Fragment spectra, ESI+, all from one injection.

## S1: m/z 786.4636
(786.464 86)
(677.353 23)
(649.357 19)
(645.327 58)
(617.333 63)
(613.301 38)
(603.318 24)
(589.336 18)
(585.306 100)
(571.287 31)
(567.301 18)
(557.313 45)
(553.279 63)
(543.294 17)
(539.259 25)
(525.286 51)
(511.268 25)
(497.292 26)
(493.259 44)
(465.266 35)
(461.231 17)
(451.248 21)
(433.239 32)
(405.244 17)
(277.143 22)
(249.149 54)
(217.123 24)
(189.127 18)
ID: No confident match or formula. Elutes at 10.8 min.

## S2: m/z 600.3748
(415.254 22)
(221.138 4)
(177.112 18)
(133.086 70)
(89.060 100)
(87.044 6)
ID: Ion formula probably C31H54NO10+. This spectrum alone may not be enough to confirm it. Elutes at 10.9 min.
Assigned peaks: 415.254 C18H39O10+; 177.112 C8H17O4+; 133.086 C6H13O3+; 89.060 C4H9O2+; 87.044 C4H7O2+

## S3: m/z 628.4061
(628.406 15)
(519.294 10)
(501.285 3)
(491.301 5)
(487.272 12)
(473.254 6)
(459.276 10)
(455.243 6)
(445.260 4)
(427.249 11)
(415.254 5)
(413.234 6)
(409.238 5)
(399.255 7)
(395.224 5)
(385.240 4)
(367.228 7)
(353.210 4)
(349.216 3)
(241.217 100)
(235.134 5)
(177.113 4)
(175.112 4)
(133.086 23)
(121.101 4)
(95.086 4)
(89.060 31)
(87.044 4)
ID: Small ions: 133.086 C6H13O3+, 89.060 C4H9O2+. Elutes at 10.9 min.

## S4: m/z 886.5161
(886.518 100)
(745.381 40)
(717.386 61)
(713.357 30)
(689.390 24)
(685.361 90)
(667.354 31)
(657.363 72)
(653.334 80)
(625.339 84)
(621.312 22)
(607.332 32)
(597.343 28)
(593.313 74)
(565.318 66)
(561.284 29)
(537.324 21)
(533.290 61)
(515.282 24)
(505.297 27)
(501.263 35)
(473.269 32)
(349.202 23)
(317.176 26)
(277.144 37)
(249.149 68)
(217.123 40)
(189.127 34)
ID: Unknown. Elutes at 10.9 min.

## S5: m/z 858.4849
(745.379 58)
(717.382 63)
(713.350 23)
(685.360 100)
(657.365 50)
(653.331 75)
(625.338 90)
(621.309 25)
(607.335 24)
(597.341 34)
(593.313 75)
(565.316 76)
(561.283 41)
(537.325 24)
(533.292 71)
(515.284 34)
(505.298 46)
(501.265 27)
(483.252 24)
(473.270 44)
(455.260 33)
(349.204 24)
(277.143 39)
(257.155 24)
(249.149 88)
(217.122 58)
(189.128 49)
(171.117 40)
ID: Small ions: 171.117 C13H15+. Elutes at 10.9 min.

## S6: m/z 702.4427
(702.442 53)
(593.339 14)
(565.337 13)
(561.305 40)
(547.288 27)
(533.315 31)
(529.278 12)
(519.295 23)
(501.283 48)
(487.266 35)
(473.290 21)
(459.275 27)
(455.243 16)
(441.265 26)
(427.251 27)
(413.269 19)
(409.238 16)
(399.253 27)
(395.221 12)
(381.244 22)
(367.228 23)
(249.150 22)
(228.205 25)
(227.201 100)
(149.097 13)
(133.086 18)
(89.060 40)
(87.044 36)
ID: Small ions: 149.097 C10H13O+, 133.086 C6H13O3+, 89.060 C4H9O2+, 87.044 C4H7O2+. Elutes at 10.9 min.

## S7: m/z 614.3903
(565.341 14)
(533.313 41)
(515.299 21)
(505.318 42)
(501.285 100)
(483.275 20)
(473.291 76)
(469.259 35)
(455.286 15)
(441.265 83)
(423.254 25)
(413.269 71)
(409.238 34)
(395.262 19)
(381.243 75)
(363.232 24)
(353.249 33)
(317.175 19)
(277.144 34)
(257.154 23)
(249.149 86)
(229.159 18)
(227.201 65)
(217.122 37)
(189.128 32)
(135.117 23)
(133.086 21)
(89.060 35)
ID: Small ions: 135.117 C10H15+, 133.086 C6H13O3+, 89.060 C4H9O2+. Elutes at 11.0 min.

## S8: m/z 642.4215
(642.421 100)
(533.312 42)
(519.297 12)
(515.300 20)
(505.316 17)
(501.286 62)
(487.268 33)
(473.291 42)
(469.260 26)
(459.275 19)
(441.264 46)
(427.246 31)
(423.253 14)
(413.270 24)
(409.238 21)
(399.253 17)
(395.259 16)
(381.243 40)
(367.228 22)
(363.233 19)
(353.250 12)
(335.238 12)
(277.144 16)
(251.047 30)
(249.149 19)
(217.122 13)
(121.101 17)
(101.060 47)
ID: Small ions: 121.101 C9H13+, 101.060 C5H9O2+. Elutes at 11.0 min.

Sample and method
Source given for the study: environmental samples
Acquired on: Q Exactive
Study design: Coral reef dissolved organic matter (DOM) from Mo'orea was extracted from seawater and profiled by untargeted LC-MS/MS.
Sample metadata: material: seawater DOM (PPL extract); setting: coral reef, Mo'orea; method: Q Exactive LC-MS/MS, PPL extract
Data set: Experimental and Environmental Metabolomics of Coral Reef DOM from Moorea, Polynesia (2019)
